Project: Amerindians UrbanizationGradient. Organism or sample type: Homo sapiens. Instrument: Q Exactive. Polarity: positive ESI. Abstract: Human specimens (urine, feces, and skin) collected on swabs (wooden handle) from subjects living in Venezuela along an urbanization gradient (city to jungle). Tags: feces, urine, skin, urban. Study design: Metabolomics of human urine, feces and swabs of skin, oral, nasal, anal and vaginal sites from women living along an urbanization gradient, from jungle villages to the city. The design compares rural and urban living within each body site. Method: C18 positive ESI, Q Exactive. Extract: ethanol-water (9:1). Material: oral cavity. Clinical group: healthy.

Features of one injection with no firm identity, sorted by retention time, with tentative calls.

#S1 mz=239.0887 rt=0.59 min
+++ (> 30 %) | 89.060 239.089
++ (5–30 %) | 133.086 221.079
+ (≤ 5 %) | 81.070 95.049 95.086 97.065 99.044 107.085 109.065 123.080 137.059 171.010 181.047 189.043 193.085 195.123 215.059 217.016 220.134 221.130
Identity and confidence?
Likely formula C10H16O5 ([M+Na]+, ion C10H16NaO5+). A better scan would help confirm this. Confidence 0.87.
Fragment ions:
- 81.070 C6H9+
- 89.060 C4H9O2+
- 95.049 C6H7O+
- 95.086 C7H11+
- 97.065 C6H9O+
- 99.044 C5H7O2+
- 107.085 C8H11+
- 109.065 C7H9O+
- 137.059 C8H9O2+
- 181.047 C7H10NaO4+ (loss of C3H6O)
- 221.079 C10H14NaO4+ (loss of H2O)
- 239.089 C10H16NaO5+ (precursor)

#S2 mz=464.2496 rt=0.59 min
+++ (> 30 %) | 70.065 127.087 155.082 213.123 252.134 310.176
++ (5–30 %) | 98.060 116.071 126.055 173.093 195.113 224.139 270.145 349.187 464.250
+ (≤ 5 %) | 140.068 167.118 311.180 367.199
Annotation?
[M+H]+ of C22H33N5O6; probably NCC(=O)N1CCCC1C(=O)N1CCCC1C(=O)N1CCCC1C(=O)N1CCCC1C(=O)O or a near isomer. Confidence 0.75.
Ranked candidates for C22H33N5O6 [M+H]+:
- NCC(=O)N1CCCC1C(=O)N1CCCC1C(=O)N1CCCC1C(=O)N1CCCC1C(=O)O (0.75)
- not listed (0.25)
Fragment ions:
- 70.065 C4H8N+
- 98.060 C5H8NO+
- 116.071 C5H10NO2+
- 126.055 C6H8NO2+
- 127.087 C6H11N2O+
- 155.082 C7H11N2O2+
- 167.118 C9H15N2O+
- 173.093 C7H13N2O3+
- 195.113 C10H15N2O2+
- 213.123 C10H17N2O3+
- 224.139 C11H18N3O2+
- 252.134 C12H18N3O3+
- 270.145 C12H20N3O4+
- 310.176 C15H24N3O4+
- 349.187 C17H25N4O4+
- 464.250 C22H34N5O6+ (precursor)

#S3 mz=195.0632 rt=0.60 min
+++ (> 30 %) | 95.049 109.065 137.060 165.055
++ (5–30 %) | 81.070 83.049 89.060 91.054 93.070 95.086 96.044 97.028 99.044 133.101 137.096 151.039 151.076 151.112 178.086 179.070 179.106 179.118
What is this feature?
Best ion formula, uncertain: C8H12NaO4+. Confidence 0.78.
Ranked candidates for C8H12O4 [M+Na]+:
- 1,4-Cyclohexanedicarboxylic acid, O=C(O)C1CCC(C(=O)O)CC1 (0.08)
- 3,4-dihydroxy-5-methylcyclohexene-1-carboxylic acid, CC1CC(C(=O)O)=CC(O)C1O (0.05)
- not listed (0.87)
Fragment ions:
- 81.070 C6H9+
- 83.049 C5H7O+
- 89.060 C4H9O2+
- 91.054 C7H7+
- 93.070 C7H9+
- 95.049 C6H7O+
- 97.028 C5H5O2+ (loss of C3H7NaO2)
- 99.044 C5H7O2+ (loss of C3H5NaO2)
- 109.065 C7H9O+ (loss of CH3NaO3)
- 137.060 C8H9O2+ (loss of H3NaO2)

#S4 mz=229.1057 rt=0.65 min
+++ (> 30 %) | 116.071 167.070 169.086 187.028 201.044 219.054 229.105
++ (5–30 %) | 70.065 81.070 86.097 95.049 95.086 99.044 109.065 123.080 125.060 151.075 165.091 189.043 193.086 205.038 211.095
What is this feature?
Mass differences fit H2O to 211.095, 2 H2O to 193.086. Small ions: 125.060 C7H9O2+, 109.065 C7H9O+, 95.086 C7H11+, 95.049 C6H7O+, 86.097 C5H12N+, 81.070 C6H9+, 70.065 C4H8N+.

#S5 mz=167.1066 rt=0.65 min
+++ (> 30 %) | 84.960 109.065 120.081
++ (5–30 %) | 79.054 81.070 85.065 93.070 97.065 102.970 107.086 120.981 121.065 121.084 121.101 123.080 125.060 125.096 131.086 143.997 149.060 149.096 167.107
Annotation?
Mass differences fit C3H6 to 125.060, C2H4O2 to 107.086. Small ions: 120.081 C8H10N+, 107.086 C8H11+, 97.065 C6H9O+, 93.070 C7H9+, 85.065 C5H9O+, 81.070 C6H9+, 79.054 C6H7+.

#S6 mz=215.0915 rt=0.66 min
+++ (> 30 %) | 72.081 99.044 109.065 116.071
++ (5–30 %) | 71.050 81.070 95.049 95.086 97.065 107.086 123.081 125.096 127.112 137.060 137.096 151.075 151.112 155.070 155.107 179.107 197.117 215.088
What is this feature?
Mass differences fit C2H4O2 to 155.070, CH2O2 + H2O to 151.075. Small ions: 155.070 C8H11O3+, 109.065 C7H9O+, 107.086 C8H11+, 99.044 C5H7O2+, 97.065 C6H9O+, 95.086 C7H11+, 81.070 C6H9+, 72.081 C4H10N+, 71.050 C4H7O+.

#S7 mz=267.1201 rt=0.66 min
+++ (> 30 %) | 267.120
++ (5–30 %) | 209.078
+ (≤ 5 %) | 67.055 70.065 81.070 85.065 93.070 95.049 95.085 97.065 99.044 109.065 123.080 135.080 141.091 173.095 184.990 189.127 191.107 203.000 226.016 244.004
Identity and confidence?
Best ion formula, uncertain: C12H20NaO5+. Confidence 0.57.
Ranked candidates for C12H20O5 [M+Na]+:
- diethyl 2-butyl-3-oxobutanedioate, CCCCC(C(=O)OCC)C(=O)C(=O)OCC (0.14)
- not listed (0.86)
Fragment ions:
- 67.055 C5H7+
- 81.070 C6H9+
- 85.065 C5H9O+
- 93.070 C7H9+
- 95.049 C6H7O+
- 95.085 C7H11+
- 97.065 C6H9O+
- 99.044 C5H7O2+
- 109.065 C7H9O+
- 141.091 C8H13O2+
- 173.095 C12H13O+ (loss of H7NaO4)
- 191.107 C12H15O2+ (loss of H5NaO3)
- 209.078 C9H14NaO4+ (loss of C3H6O)
- 267.120 C12H20NaO5+ (precursor)

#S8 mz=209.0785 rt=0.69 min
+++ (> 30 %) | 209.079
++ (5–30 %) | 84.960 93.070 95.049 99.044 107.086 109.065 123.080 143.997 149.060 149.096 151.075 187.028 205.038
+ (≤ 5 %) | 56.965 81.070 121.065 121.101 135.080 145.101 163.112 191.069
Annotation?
Likely formula C9H14O4 ([M+Na]+, ion C9H14NaO4+). This ion alone may not settle the call. Confidence 0.89.
Fragment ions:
- 81.070 C6H9+
- 93.070 C7H9+
- 95.049 C6H7O+
- 99.044 C5H7O2+
- 107.086 C8H11+
- 109.065 C7H9O+
- 121.065 C8H9O+ (loss of CH5NaO3)
- 149.060 C9H9O2+ (loss of H5NaO2)
- 151.075 C9H11O2+ (loss of H3NaO2)
- 209.079 C9H14NaO4+ (precursor)

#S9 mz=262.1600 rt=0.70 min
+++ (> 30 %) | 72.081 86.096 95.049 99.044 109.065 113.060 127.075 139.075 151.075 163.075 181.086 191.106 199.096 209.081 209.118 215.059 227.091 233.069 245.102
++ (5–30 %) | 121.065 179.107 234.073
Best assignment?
Small ions: 113.060 C6H9O2+, 99.044 C5H7O2+, 86.096 C5H12N+, 72.081 C4H10N+.

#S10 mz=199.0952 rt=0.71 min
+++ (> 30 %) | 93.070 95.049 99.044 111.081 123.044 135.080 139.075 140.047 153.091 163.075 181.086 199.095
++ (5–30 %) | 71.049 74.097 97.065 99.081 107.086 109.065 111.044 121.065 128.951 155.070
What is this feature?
Mass differences fit H2O to 181.086, C2H4O2 to 139.075. Small ions: 155.070 C8H11O3+, 111.081 C7H11O+, 111.044 C6H7O2+, 109.065 C7H9O+, 107.086 C8H11+, 99.081 C6H11O+, 99.044 C5H7O2+, 97.065 C6H9O+, 95.049 C6H7O+, 93.070 C7H9+, 71.049 C4H7O+.

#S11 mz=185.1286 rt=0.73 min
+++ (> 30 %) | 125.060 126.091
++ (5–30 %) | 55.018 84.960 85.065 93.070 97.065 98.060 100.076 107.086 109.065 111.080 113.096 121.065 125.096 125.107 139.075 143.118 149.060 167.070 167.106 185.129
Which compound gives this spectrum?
Likely formula C9H16N2O2 ([M+H]+, ion C9H17N2O2+). Confidence 0.76.
Ranked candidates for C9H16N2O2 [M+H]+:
- N-[3-(2-oxopyrrolidin-1-yl)propyl]acetamide, CC(=O)NCCCN1CCCC1=O (0.34)
- not listed (0.66)
Fragment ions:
- 55.018 C3H3O+
- 85.065 C5H9O+
- 93.070 C7H9+ (loss of C2H8N2O2)
- 97.065 C6H9O+ (loss of C3H8N2O)
- 98.060 C5H8NO+ (loss of C4H9NO)
- 100.076 C5H10NO+ (loss of C4H7NO)
- 107.086 C8H11+ (loss of CH6N2O2)
- 109.065 C7H9O+ (loss of C2H8N2O)
- 111.080 C7H11O+ (loss of C2H6N2O)
- 113.096 C7H13O+ (loss of C2H4N2O)
- 121.065 C8H9O+ (loss of CH8N2O)
- 125.060 C7H9O2+ (loss of C2H8N2)
- 126.091 C7H12NO+ (loss of C2H5NO)
- 139.075 C8H11O2+ (loss of CH6N2)
- 143.118 C7H15N2O+ (loss of C2H2O)
- 185.129 C9H17N2O2+ (precursor)

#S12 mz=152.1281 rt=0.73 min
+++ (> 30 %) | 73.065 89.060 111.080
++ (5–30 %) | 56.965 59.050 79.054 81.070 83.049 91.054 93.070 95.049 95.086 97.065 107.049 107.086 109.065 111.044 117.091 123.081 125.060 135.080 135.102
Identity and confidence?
[M+NH4]+ of C6H14O3; best candidate, uncertain: 2-(2-Ethoxyethoxy)ethanol, CCOCCOCCO.

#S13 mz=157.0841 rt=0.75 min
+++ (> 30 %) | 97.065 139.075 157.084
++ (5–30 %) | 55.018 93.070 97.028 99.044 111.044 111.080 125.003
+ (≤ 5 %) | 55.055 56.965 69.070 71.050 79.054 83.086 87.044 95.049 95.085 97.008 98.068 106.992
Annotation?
Best ion formula, uncertain: C6H14NaO3+. A better scan would help confirm this. Confidence 0.81.
Fragment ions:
- 55.018 C3H3O+
- 69.070 C5H9+ (loss of CH5NaO3)
- 71.050 C4H7O+ (loss of C2H7NaO2)
- 97.065 C6H9O+ (loss of H5NaO2)
- 157.084 C6H14NaO3+ (precursor)

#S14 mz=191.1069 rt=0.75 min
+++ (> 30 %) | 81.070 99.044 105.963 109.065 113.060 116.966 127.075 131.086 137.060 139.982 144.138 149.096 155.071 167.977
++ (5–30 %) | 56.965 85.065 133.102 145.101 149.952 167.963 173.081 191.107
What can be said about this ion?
Ion formula C12H15O2+; adduct and structure open. A better scan would help confirm this. Confidence 0.95.
Fragment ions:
- 81.070 C6H9+
- 85.065 C5H9O+
- 99.044 C5H7O2+ (loss of C7H8)
- 109.065 C7H9O+ (loss of C5H6O)
- 113.060 C6H9O2+ (loss of C6H6)
- 127.075 C7H11O2+ (loss of C5H4)
- 131.086 C10H11+ (loss of C2H4O2)
- 137.060 C8H9O2+ (loss of C4H6)
- 145.101 C11H13+ (loss of CH2O2)
- 191.107 C12H15O2+ (precursor)

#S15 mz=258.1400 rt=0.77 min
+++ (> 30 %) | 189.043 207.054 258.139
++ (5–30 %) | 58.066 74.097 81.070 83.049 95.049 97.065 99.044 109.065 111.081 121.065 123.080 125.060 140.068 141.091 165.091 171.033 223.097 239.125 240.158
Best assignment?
Small ions: 58.066 C3H8N+.

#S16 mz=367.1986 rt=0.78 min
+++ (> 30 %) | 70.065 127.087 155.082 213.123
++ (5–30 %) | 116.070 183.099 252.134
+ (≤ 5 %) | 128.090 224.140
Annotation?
[M+H]+ of C17H26N4O5; a weak lead is NCC(=O)N1CCCC1C(=O)N1CCCC1C(=O)N1CCCC1C(=O)O or something close to it. Confidence 0.65.
Ranked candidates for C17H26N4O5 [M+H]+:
- NCC(=O)N1CCCC1C(=O)N1CCCC1C(=O)N1CCCC1C(=O)O (0.65)
- not listed (0.35)
Fragment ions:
- 70.065 C4H8N+
- 116.070 C5H10NO2+
- 127.087 C6H11N2O+
- 155.082 C7H11N2O2+
- 213.123 C10H17N2O3+
- 252.134 C12H18N3O3+

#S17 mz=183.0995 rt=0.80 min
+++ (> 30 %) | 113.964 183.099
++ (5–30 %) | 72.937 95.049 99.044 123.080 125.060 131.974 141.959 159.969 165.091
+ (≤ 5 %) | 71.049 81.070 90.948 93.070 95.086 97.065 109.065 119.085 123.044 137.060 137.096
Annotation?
Best ion formula, uncertain: C6H11N6O+. A better scan would help confirm this.

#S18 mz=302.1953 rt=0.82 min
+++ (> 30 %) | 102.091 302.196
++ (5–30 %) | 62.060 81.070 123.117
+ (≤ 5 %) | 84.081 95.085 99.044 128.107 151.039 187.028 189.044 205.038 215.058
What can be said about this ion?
[M+H]+ of C15H27NO5; best candidate, uncertain: CC1(C)CC(OC(=O)CCC(=O)O)CC(C)(C)N1CCO. Confidence 0.69.
Ranked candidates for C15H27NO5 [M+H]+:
- CC1(C)CC(OC(=O)CCC(=O)O)CC(C)(C)N1CCO (0.69)
- not listed (0.31)
Fragment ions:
- 62.060 C2H8NO+
- 81.070 C6H9+
- 102.091 C5H12NO+
- 123.117 C9H15+
- 128.107 C7H14NO+
- 302.196 C15H28NO5+ (precursor)

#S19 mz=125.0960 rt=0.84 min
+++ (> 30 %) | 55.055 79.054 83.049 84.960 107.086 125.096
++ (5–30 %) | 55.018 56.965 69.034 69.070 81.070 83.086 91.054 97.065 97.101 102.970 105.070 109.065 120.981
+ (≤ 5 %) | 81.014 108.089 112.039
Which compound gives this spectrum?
Best ion formula, uncertain: C8H13O+. May be an in-source fragment. Confidence 0.89.
Fragment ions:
- 55.018 C3H3O+ (loss of C5H10)
- 55.055 C4H7+ (loss of C4H6O)
- 69.034 C4H5O+ (loss of C4H8)
- 69.070 C5H9+ (loss of C3H4O)
- 79.054 C6H7+ (loss of C2H6O)
- 81.070 C6H9+ (loss of C2H4O)
- 83.049 C5H7O+ (loss of C3H6)
- 83.086 C6H11+ (loss of C2H2O)
- 91.054 C7H7+ (loss of CH6O)
- 97.065 C6H9O+ (loss of C2H4)
- 97.101 C7H13+ (loss of CO)
- 107.086 C8H11+ (loss of H2O)
- 109.065 C7H9O+ (loss of CH4)

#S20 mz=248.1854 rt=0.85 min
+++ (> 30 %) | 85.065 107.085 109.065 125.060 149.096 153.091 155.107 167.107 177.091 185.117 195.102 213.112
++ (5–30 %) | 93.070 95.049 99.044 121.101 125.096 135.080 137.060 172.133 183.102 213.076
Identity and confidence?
Ion formula C12H26NO4+; adduct and structure open. Confidence 0.96.
Fragment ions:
- 85.065 C5H9O+
- 93.070 C7H9+
- 95.049 C6H7O+
- 99.044 C5H7O2+
- 107.085 C8H11+
- 109.065 C7H9O+
- 125.060 C7H9O2+
- 155.107 C9H15O2+ (loss of C3H11NO2)
- 167.107 C10H15O2+ (loss of C2H11NO2)
- 172.133 C9H18NO2+ (loss of C3H8O2)
- 185.117 C10H17O3+ (loss of C2H9NO)

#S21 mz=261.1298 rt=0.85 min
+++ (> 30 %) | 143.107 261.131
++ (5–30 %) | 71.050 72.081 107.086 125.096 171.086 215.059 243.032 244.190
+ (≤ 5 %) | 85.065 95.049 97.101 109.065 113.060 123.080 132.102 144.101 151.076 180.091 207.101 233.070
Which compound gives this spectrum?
Small ions: 109.065 C7H9O+, 107.086 C8H11+, 97.101 C7H13+, 85.065 C5H9O+, 71.050 C4H7O+.

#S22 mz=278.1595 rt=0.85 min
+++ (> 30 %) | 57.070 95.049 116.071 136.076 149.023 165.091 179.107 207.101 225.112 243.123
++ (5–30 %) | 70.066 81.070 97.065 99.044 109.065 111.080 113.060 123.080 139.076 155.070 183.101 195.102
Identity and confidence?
Best ion formula, uncertain: C12H24NO6+. Confidence 0.81.
Fragment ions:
- 57.070 C4H9+
- 81.070 C6H9+
- 95.049 C6H7O+
- 97.065 C6H9O+
- 99.044 C5H7O2+
- 109.065 C7H9O+
- 111.080 C7H11O+
- 113.060 C6H9O2+
- 139.076 C8H11O2+
- 149.023 C8H5O3+
- 165.091 C10H13O2+
- 179.107 C11H15O2+ (loss of CH9NO4)
- 183.101 C10H15O3+ (loss of C2H9NO3)
- 195.102 C11H15O3+ (loss of CH9NO3)
- 207.101 C12H15O3+ (loss of H9NO3)
- 225.112 C12H17O4+ (loss of 2 H2O + NH3)
- 243.123 C12H19O5+ (loss of H2O + NH3)
